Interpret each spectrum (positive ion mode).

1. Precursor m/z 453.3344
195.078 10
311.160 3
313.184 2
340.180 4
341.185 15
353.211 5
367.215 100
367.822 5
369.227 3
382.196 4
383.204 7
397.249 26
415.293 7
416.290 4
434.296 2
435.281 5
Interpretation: Ion formula probably C30H45O3+. A better scan would help confirm this. Some main peaks are unassigned, so the spectrum may be mixed. It comes off at 23.1 min.

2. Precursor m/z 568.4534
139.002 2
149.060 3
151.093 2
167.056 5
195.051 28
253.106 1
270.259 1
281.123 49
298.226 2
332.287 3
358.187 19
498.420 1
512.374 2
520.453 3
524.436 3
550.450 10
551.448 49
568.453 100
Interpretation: Ion formula probably C33H62NO6+. A better scan would help confirm this. Some main peaks are unassigned, so the spectrum may be mixed. It comes off at 24.0 min.

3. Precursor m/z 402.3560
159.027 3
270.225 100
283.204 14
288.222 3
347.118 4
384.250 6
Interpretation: Ion formula probably C23H48NO4+. A better scan would help confirm this. Some main peaks are unassigned, so the spectrum may be mixed. It comes off at 23.0 min.

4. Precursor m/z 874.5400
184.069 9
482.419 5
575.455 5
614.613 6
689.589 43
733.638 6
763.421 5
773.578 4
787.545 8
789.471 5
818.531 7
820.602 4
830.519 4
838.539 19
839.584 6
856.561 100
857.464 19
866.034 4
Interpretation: Ion formula probably C45H81NO13P+. Another ion of the same compound would help confirm this. Some main peaks are unassigned, so the spectrum may be mixed. It comes off at 23.2 min.

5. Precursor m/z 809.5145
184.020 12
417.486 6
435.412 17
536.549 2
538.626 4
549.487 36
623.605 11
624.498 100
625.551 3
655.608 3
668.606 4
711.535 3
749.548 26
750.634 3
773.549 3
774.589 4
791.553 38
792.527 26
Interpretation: Ion formula probably C41H78O13P+. It comes off at 24.0 min.

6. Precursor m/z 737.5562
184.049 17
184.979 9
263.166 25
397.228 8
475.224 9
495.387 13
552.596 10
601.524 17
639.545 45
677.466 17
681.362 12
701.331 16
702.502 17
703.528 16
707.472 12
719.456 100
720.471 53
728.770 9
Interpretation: Ion formula probably C42H78N2O6P+. A better scan would help confirm this. Some main peaks are unassigned, so the spectrum may be mixed. It comes off at 23.2 min.

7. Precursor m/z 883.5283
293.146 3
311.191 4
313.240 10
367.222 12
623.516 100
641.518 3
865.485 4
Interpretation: Tentatively the lipid PI 38:6 (C47H79O13P, [M+H]+). A better scan would help confirm this. It comes off at 23.9 min.
Annotated peaks: 367.222: C17H36O6P+

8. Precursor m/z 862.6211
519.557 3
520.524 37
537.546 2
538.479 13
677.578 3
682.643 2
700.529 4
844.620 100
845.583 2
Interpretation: Ion formula probably C46H88NO13+. A better scan would help confirm this. It comes off at 23.5 min.

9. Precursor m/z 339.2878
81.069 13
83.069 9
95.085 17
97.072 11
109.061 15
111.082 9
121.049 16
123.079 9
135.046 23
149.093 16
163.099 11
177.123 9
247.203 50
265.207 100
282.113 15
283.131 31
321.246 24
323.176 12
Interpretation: Ion formula probably C21H39O3+. Some main peaks are unassigned, so the spectrum may be mixed. It comes off at 23.6 min.

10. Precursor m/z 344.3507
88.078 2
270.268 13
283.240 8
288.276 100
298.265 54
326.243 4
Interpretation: Ion formula probably C21H46NO2+. Some main peaks are unassigned, so the spectrum may be mixed. It comes off at 24.1 min.

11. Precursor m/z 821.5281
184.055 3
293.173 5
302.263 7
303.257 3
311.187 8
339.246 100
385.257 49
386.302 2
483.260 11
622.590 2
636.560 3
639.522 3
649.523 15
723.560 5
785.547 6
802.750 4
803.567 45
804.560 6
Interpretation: Ion formula probably C46H78O10P+. A better scan would help confirm this. It comes off at 23.7 min.

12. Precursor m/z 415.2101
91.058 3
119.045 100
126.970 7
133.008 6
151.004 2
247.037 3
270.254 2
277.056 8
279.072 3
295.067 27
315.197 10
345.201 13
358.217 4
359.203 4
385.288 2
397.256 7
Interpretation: Ion formula probably C24H31O6+. A better scan would help confirm this. Some main peaks are unassigned, so the spectrum may be mixed. It comes off at 23.3 min.

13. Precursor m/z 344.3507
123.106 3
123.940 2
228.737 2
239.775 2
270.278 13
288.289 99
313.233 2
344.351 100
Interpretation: Ion formula probably C21H46NO2+. It comes off at 22.9 min.
Annotated peaks: 344.351: C21H46NO2+ precursor | 288.289: C17H38NO2+ (loss of C4H8) | 270.278: C17H36NO+ (loss of C4H10O)

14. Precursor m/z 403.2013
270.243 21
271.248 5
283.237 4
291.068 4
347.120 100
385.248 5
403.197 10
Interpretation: Ion formula probably C23H32O4P+. A better scan would help confirm this. Some main peaks are unassigned, so the spectrum may be mixed. It comes off at 22.7 min.

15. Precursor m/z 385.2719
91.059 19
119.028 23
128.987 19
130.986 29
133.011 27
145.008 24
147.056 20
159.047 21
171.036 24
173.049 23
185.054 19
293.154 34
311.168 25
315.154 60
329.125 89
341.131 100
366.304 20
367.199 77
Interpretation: Ion formula C25H37O3+; adduct and structure open. A better scan would help confirm this. Some main peaks are unassigned, so the spectrum may be mixed. It comes off at 23.6 min.

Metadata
Organism or sample type: Homo sapiens
Mass spectrometer: LTQ Orbitrap Velos
Preparation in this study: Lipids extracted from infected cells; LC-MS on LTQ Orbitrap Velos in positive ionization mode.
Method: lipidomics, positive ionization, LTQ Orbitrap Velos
Time: 60 h post-infection
Strain: 2B4
Dose: MOI 5
Material: cells
Treatment: mock infection
Project: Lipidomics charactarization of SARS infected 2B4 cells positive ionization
